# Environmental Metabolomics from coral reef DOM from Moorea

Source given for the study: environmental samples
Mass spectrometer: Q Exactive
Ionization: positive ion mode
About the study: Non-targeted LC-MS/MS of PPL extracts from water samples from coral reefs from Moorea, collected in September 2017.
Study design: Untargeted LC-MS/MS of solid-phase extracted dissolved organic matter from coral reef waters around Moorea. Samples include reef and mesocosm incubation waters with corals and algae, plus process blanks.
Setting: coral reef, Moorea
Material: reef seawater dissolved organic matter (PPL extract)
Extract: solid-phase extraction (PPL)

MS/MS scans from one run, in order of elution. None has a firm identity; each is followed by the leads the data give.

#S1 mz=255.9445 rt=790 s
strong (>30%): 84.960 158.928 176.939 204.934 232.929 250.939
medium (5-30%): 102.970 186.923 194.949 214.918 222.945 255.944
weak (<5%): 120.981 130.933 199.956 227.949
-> Reads as inorganic or metal-containing ion. (p = 0.80)

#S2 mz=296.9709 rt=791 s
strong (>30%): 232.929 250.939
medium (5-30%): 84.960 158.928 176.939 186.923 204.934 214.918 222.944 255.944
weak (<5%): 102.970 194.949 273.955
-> Reads as inorganic or metal-containing ion. (p = 0.80)

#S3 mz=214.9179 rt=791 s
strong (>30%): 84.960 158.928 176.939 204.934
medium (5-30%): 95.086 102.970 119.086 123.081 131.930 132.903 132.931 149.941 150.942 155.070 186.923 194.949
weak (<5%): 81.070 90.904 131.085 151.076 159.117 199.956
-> Reads as inorganic or metal-containing ion. (p = 0.80)

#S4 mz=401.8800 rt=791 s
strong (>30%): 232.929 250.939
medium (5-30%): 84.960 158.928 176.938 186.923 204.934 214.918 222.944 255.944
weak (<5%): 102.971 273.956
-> Reads as inorganic or metal-containing ion. (p = 0.80)

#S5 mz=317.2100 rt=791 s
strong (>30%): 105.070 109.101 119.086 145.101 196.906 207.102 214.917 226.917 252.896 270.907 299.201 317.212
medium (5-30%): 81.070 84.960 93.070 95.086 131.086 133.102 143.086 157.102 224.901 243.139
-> Ion formula probably C20H29O3+. (p = 0.80).
Peaks: 317.212: precursor; 299.201: C20H27O2+ (loss of H2O); 243.139: C16H19O2+ (loss of C4H10O); 207.102: C12H15O3+; 157.102: C12H13+; 143.086: C11H11+; 133.102: C10H13+; 131.086: C10H11+; 119.086: C9H11+; 109.101: C8H13+; 105.070: C8H9+; 95.086: C7H11+; 93.070: C7H9+; 81.070: C6H9+

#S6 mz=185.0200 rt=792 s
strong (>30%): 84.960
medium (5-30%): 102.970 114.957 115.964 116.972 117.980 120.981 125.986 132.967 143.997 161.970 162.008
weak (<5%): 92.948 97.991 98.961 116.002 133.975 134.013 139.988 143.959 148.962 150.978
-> Reads as inorganic or metal-containing ion. (p = 0.80)

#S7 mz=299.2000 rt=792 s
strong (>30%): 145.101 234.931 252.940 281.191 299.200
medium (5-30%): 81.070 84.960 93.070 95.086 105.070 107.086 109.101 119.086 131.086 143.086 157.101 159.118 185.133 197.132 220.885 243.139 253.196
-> The ion is C20H27O2+. (p = 0.90).
Peaks: 299.200: precursor; 281.191: C20H25O+ (loss of H2O); 253.196: C19H25+ (loss of CH2O2); 243.139: C16H19O2+ (loss of C4H8); 197.132: C15H17+; 185.133: C14H17+; 159.118: C12H15+; 157.101: C12H13+; 143.086: C11H11+; 131.086: C10H11+; 119.086: C9H11+; 109.101: C8H13+; 107.086: C8H11+; 105.070: C8H9+; 95.086: C7H11+; 93.070: C7H9+; 81.070: C6H9+

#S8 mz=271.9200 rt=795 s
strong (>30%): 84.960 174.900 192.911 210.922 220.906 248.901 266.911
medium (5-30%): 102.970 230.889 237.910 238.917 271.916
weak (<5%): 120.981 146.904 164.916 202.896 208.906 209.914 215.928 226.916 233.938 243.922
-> Reads as inorganic or metal-containing ion. (p = 0.80)

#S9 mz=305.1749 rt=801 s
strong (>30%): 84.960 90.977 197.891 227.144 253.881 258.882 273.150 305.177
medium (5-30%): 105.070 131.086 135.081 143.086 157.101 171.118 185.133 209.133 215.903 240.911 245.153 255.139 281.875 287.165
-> Ion formula probably C18H25O4+. Much of the strong signal is not assigned to this ion.

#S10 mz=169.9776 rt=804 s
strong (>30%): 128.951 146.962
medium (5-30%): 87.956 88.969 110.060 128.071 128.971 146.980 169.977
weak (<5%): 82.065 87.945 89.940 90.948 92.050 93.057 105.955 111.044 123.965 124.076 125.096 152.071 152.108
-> Reads as inorganic or metal-containing ion. (p = 0.80)

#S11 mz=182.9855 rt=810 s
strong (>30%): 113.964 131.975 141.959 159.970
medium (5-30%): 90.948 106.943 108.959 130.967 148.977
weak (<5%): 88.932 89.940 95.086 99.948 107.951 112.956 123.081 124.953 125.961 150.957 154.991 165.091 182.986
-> Reads as inorganic or metal-containing ion. (p = 0.80)

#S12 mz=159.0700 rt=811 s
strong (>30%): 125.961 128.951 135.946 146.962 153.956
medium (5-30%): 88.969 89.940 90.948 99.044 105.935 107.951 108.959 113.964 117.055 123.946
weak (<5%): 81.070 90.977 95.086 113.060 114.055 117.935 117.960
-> Reads as inorganic or metal-containing ion. A better scan would help confirm this. (p = 0.78)

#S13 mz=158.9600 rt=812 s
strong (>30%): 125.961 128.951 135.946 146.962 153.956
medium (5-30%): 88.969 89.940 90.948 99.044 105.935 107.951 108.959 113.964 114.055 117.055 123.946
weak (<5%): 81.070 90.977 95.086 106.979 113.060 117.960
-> Reads as inorganic or metal-containing ion. (p = 0.80)

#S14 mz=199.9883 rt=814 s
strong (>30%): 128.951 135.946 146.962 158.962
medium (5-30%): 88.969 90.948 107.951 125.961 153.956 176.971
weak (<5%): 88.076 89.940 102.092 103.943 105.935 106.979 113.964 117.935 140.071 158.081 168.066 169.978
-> Reads as inorganic or metal-containing ion. (p = 0.80)

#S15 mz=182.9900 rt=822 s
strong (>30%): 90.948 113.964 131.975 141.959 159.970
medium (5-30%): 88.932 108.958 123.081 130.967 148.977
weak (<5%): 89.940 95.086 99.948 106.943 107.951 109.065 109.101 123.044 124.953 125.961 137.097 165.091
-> Reads as inorganic or metal-containing ion. (p = 0.80)
